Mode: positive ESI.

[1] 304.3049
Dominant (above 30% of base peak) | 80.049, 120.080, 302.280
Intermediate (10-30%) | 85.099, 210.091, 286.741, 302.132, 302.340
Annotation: Fragments with one fitting formula: 80.049 C5H6N+. No formula scored well. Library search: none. Eluted at 7.7 min.

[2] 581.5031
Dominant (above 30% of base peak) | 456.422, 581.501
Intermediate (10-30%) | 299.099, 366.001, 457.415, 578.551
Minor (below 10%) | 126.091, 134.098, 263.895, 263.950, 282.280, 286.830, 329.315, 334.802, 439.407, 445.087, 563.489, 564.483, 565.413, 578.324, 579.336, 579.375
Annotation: Candidate ion formulas, none certain: C38H65N2O2+ 0.63. If right, neutral C38H64N2O2, [M+H]+. Assuming C38H65N2O2+: fragments: 563.489 C38H63N2O+, 457.415 C30H53N2O+, 456.422 C31H54NO+, 329.315 C19H41N2O2+, 282.280 C18H36NO+, 126.091 C7H12NO+. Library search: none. Eluted at 10.4 min.

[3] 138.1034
Dominant (above 30% of base peak) | 138.101 [precursor]
Intermediate (10-30%) | 121.075 [C7H9N2+ (loss of NH3)]
Minor (below 10%) | 110.077
Annotation: Tentative composition C7H12N3+. This scan alone may not settle the call. Confidence 0.58. Eluted at 10.1 min.

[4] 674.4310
Dominant (above 30% of base peak) | 171.138 [C10H19O2+], 674.430 [precursor]
Minor (below 10%) | 89.059 [C4H9O2+], 97.068, 117.069, 117.093, 118.083, 133.085, 159.124, 160.122, 172.141, 177.119, 197.156, 199.044, 359.150, 505.279, 515.294, 629.978, 643.262, 649.327, 665.433, 672.489
Annotation: Tentative composition C31H64NO14+. Confidence 0.58. Eluted at 5.5 min.

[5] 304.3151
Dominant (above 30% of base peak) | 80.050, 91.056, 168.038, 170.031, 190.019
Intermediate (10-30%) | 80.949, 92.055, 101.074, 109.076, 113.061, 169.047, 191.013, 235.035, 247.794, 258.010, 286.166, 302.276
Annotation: Fragments with one fitting formula: 80.050 C5H6N+. No formula scored well. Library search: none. Eluted at 10.3 min.

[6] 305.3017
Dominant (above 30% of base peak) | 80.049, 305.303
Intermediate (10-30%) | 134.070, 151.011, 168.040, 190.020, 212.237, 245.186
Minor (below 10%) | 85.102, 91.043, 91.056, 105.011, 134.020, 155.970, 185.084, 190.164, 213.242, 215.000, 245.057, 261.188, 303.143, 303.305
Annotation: Fragments with one fitting formula: 85.102 C6H13+, 80.049 C5H6N+. No formula scored well. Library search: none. Eluted at 10.3 min.

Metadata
Sample origin: Homo sapiens
Instrument: maXis impact HD
Material: stool (fecal swab)
Extract: 90% ethanol-water
Method: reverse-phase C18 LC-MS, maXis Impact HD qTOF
Title: American Gut Phase 1 - Metabolomics
